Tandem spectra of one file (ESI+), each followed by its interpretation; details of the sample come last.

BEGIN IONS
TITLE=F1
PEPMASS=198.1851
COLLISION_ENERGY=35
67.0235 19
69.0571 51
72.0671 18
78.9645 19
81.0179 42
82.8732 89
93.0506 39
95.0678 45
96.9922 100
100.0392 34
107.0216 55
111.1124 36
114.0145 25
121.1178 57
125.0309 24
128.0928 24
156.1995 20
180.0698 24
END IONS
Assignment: Tentative composition C12H24NO+. Much of the strong signal is not assigned to this ion. RT 4598 s.

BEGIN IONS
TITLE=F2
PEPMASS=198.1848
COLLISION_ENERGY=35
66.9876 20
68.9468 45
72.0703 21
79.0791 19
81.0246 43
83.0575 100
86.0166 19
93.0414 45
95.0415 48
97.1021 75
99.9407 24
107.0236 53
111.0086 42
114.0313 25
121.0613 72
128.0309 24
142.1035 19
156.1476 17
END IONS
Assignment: Tentative composition C12H24NO+. Much of the strong signal is not assigned to this ion. RT 4575 s.

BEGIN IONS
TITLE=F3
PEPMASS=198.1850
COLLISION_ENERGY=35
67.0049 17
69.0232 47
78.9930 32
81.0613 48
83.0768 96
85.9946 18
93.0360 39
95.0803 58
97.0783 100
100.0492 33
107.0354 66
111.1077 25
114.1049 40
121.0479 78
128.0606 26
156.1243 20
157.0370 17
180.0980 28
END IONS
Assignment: Tentative composition C12H24NO+. Much of the strong signal is not assigned to this ion. RT 4602 s.

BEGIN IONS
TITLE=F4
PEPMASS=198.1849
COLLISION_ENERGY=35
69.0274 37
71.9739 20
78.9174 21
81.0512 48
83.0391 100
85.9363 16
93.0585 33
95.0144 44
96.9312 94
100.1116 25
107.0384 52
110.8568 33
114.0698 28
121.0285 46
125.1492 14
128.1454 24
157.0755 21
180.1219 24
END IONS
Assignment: Tentative composition C12H24NO+. Much of the strong signal is not assigned to this ion. RT 4547 s.

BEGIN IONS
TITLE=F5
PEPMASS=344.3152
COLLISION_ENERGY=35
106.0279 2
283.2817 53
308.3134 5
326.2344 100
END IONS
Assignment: Tentative composition C20H42NO3+. Much of the strong signal is not assigned to this ion. RT 4539 s.

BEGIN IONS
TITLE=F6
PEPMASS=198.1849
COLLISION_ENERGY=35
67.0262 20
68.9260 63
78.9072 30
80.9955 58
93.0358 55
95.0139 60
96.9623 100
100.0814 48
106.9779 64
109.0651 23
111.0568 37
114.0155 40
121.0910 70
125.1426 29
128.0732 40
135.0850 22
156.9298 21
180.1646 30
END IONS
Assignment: Tentative composition C12H24NO+. Much of the strong signal is not assigned to this ion. RT 4526 s.

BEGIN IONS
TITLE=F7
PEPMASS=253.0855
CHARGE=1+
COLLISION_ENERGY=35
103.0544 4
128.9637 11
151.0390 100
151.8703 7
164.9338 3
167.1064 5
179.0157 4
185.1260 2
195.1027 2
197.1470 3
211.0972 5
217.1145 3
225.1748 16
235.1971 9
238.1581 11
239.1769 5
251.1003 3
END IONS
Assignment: Tentative composition C16H13O3+. RT 4509 s.
Peak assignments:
  m/z 103.0544 C8H7+
  m/z 151.0390 C8H7O3+

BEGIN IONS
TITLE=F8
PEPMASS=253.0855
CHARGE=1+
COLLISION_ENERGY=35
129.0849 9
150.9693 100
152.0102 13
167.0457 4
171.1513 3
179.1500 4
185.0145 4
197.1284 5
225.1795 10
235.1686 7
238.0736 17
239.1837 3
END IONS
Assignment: Ranked ion formulas (unconfirmed): C8H17N2O5S+ 0.15. RT 4562 s.

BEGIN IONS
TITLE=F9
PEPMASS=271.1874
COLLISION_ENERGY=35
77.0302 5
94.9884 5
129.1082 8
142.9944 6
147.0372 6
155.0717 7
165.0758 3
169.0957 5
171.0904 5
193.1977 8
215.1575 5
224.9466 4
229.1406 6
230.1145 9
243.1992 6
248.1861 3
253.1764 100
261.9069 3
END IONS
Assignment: Neutral losses: H2O to 253.1764. RT 4548 s.

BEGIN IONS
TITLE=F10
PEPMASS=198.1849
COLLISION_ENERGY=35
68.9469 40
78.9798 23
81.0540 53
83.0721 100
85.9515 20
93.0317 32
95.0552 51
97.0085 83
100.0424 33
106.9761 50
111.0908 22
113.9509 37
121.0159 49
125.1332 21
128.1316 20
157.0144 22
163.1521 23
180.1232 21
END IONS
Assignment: Tentative composition C12H24NO+. Much of the strong signal is not assigned to this ion. RT 4550 s.

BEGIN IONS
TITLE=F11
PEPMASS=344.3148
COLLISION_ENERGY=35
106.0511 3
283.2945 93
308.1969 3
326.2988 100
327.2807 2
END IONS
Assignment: Tentative composition C20H42NO3+. Much of the strong signal is not assigned to this ion. RT 4534 s.

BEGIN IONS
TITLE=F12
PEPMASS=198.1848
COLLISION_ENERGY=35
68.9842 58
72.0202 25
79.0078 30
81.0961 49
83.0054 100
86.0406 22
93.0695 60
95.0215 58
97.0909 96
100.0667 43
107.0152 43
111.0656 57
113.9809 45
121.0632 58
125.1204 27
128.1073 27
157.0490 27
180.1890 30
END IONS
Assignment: Tentative composition C12H24NO+. Much of the strong signal is not assigned to this ion. RT 4577 s.

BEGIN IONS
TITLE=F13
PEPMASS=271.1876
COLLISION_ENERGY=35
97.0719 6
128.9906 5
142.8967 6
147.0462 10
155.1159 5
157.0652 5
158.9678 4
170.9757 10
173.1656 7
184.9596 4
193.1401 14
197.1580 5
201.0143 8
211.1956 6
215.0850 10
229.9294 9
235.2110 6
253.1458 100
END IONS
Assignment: Neutral losses: C6H6 to 193.1401. RT 4619 s.

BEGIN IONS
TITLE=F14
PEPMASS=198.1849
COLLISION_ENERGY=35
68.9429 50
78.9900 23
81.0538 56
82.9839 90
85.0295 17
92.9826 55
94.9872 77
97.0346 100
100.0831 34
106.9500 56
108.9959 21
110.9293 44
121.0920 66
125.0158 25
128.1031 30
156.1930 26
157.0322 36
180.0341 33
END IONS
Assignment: Tentative composition C12H24NO+. Much of the strong signal is not assigned to this ion. RT 4522 s.

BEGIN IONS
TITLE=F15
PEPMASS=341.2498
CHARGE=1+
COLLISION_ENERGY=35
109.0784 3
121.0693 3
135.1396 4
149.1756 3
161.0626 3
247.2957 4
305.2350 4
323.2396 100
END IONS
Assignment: Ranked ion formulas (unconfirmed): C20H37O2S+ 0.21. Neutral losses: H2O to 323.2396. RT 4566 s.

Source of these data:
Acquired on: LTQ-FT (Thermo Fisher Scientific)
Sample: blank or medium control
Dataset: LC-MS analysis of parsley
